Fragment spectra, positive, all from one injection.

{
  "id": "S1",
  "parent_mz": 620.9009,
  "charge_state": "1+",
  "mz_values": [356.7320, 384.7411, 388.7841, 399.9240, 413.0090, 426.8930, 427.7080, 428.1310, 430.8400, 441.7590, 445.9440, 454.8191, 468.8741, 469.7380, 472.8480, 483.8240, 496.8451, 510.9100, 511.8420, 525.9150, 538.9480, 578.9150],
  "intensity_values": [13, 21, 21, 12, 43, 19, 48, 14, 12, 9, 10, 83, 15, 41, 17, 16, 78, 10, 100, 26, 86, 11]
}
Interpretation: Likely inorganic or metal-containing ion. Retention 56.2 min.

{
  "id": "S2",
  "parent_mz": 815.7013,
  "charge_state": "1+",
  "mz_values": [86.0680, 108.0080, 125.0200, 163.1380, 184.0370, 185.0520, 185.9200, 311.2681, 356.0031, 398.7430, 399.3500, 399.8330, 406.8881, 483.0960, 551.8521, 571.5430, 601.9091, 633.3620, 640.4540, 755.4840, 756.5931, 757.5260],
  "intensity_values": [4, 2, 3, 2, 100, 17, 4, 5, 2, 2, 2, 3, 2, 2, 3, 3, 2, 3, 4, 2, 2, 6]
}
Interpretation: Tentatively the lipid SM 42:1;O2 (C47H95N2O6P, [M+H]+). Retention 56.2 min.
Peak formulas, by exact mass: m/z 184.0370 C4H11NO5P+; m/z 311.2681 C18H35N2O2+

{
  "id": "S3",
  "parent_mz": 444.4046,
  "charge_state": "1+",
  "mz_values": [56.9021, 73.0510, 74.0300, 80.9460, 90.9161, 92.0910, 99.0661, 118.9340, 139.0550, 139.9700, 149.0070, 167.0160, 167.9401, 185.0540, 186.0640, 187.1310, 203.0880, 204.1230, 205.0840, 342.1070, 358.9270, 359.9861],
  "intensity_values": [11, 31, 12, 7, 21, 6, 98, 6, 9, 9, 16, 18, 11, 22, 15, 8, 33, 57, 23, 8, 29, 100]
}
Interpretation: Ion formula probably C26H54NO4+. This scan alone may not settle the call. Much of the strong signal is not assigned to this ion. Retention 56.2 min.

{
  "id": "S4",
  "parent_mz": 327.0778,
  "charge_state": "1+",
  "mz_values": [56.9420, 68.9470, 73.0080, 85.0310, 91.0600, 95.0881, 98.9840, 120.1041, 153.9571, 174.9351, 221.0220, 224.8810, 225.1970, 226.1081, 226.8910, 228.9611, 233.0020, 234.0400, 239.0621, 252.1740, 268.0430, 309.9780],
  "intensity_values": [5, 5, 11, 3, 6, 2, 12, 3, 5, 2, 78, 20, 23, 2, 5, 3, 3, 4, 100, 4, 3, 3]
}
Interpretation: Candidate ion formulas, none certain: C18H16O4P+ 0.29. Retention 56.2 min.

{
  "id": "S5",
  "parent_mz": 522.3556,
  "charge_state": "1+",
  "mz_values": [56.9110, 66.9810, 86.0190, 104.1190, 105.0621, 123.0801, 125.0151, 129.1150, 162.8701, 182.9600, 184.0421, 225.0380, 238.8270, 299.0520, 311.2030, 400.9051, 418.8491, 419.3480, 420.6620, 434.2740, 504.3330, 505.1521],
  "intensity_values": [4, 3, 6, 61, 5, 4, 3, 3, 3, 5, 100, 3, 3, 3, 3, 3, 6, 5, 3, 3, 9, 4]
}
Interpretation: Ion formula probably C26H53NO7P+. This scan alone may not settle the call. Retention 56.2 min.

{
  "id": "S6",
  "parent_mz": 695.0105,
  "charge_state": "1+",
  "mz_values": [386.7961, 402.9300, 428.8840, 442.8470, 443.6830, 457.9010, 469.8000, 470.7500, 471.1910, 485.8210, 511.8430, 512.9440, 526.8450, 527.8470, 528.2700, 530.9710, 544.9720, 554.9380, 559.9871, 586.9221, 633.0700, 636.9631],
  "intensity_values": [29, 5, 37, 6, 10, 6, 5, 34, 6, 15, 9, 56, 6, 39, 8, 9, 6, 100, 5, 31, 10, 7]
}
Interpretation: Likely inorganic or metal-containing ion. Retention 56.2 min.

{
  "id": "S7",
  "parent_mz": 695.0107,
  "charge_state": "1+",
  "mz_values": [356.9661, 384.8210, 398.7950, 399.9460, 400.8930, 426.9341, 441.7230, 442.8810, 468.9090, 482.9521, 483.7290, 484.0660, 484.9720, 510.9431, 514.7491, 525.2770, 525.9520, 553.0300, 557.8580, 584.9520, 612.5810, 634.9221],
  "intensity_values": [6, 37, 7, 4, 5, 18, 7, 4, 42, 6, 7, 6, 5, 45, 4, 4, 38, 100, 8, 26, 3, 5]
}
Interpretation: Likely inorganic or metal-containing ion. Retention 56.2 min.

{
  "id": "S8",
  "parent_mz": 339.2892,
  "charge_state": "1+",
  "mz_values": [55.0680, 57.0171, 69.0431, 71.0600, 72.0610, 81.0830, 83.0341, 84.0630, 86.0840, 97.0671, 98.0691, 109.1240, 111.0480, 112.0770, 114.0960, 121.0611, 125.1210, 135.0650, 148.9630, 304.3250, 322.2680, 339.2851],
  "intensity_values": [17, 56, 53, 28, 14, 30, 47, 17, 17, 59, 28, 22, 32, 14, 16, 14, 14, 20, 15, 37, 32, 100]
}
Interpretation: Unassigned. Retention 56.2 min.

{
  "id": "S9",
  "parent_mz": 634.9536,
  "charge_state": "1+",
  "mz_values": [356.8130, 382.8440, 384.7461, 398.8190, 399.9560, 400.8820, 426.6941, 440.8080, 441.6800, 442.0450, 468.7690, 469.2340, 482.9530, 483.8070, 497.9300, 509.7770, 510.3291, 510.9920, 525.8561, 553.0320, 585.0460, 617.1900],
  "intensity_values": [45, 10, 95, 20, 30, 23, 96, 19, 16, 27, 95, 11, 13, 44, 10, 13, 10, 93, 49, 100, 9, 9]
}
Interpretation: Likely inorganic or metal-containing ion. Retention 56.2 min.

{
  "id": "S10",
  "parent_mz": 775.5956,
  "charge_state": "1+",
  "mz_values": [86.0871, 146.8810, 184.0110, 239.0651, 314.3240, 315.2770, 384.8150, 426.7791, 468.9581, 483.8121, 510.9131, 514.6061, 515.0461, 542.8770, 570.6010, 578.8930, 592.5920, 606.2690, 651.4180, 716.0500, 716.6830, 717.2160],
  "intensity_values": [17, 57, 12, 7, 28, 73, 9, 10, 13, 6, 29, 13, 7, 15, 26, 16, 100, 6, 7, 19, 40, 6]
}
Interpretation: Likely the lipid PC 34:2 (C42H80NO8P, [M+NH4]+). Retention 56.2 min.

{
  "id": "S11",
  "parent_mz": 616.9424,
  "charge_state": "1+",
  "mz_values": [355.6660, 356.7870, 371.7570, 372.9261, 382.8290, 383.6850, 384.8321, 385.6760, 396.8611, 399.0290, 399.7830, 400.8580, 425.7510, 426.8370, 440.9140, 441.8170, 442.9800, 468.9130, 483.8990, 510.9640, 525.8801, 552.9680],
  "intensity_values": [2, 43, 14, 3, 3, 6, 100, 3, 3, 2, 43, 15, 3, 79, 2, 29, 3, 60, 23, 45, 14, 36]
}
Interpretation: Likely inorganic or metal-containing ion. Retention 56.2 min.

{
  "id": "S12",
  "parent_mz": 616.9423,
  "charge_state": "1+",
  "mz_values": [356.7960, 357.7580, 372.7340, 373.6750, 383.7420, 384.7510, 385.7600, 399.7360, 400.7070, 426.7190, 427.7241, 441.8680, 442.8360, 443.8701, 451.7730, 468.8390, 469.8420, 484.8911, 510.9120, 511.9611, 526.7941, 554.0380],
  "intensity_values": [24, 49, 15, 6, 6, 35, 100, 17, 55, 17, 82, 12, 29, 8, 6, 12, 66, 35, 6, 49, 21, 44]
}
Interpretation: Likely inorganic or metal-containing ion. Retention 56.2 min.

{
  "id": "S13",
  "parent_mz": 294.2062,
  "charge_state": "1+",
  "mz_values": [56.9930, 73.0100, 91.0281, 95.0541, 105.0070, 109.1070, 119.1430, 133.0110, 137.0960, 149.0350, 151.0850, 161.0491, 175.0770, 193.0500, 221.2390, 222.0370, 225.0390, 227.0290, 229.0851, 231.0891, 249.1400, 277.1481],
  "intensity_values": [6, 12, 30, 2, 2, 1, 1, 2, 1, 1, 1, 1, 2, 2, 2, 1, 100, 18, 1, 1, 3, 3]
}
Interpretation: Ion formula probably C17H28NO3+. Much of the strong signal is not assigned to this ion. Retention 56.2 min.

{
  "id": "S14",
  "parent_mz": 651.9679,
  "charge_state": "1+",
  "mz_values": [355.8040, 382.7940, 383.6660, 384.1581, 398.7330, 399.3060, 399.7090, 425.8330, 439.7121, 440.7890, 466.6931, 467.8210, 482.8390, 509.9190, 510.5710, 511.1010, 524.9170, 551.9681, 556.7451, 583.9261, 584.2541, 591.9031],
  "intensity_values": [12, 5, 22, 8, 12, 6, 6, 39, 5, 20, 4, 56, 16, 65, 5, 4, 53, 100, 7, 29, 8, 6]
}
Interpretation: Likely inorganic or metal-containing ion. Retention 56.2 min.

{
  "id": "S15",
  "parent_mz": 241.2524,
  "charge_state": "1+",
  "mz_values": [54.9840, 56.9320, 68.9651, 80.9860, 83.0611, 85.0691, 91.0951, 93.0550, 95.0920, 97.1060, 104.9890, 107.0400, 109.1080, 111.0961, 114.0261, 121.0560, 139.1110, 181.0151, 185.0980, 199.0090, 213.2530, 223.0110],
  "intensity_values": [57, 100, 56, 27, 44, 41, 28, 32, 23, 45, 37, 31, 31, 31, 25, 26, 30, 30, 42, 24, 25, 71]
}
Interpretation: Ion formula probably C16H33O+. Much of the strong signal is not assigned to this ion. Retention 56.2 min.

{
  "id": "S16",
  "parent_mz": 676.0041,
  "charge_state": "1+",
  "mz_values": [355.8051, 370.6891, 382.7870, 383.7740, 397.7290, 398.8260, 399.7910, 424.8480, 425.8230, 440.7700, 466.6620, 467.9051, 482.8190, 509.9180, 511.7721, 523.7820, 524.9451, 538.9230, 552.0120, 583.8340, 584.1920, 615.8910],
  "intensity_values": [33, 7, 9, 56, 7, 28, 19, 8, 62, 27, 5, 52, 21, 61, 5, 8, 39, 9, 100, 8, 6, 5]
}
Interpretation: Ion formula probably C23H24BrKN7O6S2+. Retention 56.2 min.
Peak formulas, by exact mass: m/z 538.9230 C20H13BrKN4O3S2+ (C3H11N3O3 lost)

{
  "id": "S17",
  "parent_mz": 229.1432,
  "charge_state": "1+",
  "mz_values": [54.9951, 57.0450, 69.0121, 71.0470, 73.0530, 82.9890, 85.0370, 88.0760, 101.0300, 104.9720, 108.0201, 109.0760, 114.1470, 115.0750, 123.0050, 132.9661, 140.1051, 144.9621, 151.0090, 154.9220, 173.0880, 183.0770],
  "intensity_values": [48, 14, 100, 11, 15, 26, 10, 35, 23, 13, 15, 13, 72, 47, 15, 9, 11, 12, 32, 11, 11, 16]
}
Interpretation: Ion formula probably C12H21O4+. Another ion of the same compound would help confirm this. Retention 56.2 min.

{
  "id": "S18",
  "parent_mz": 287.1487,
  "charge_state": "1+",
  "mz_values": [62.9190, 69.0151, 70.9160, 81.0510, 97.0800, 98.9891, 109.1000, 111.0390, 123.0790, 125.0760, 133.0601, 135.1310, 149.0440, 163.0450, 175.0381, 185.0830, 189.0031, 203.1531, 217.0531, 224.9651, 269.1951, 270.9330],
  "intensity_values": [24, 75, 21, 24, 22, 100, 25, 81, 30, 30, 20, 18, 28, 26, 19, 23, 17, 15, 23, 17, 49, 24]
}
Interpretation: Unassigned. Retention 56.2 min.

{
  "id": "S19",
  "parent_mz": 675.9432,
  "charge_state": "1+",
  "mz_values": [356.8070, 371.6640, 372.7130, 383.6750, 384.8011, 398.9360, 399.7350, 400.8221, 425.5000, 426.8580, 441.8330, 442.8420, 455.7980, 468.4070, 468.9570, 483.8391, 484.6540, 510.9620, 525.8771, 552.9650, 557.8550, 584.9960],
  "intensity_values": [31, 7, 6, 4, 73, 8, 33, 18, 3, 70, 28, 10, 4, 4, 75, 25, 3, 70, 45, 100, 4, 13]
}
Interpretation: Likely inorganic or metal-containing ion. Retention 56.2 min.

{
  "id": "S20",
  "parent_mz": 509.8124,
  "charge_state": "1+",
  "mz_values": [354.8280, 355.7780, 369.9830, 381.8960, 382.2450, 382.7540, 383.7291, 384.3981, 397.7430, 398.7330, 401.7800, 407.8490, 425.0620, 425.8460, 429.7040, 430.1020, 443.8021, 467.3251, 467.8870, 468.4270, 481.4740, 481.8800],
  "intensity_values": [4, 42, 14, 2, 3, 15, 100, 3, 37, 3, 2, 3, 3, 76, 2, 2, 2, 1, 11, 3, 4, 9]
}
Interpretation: Likely inorganic or metal-containing ion. Retention 56.2 min.

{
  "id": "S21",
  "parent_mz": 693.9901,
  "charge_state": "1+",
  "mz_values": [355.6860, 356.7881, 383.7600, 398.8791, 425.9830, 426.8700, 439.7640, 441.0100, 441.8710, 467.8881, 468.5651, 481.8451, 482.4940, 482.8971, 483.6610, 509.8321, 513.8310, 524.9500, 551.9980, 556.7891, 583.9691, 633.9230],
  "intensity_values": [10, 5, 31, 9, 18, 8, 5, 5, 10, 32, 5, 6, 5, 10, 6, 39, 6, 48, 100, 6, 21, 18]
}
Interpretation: Likely inorganic or metal-containing ion. Retention 56.2 min.

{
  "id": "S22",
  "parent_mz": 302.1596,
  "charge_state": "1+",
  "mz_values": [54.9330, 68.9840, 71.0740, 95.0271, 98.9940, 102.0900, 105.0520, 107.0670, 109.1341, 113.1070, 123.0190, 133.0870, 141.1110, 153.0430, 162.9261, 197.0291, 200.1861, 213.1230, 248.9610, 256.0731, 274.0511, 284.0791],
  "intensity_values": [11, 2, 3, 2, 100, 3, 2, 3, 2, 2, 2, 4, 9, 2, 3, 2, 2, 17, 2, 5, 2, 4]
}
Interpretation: The ion is C14H24NO6+. This scan alone may not settle the call. Retention 56.2 min.

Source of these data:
Sample origin: Homo sapiens
Acquired on: Orbitrap Eclipse
Study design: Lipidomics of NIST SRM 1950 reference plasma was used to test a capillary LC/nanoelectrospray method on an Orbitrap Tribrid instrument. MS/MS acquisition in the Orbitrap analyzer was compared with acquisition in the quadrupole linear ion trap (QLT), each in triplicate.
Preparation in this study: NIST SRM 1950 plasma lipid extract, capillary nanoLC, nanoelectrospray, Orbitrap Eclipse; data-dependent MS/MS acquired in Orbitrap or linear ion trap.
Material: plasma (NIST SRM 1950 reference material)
Method: MS/MS in quadrupole linear ion trap
Project: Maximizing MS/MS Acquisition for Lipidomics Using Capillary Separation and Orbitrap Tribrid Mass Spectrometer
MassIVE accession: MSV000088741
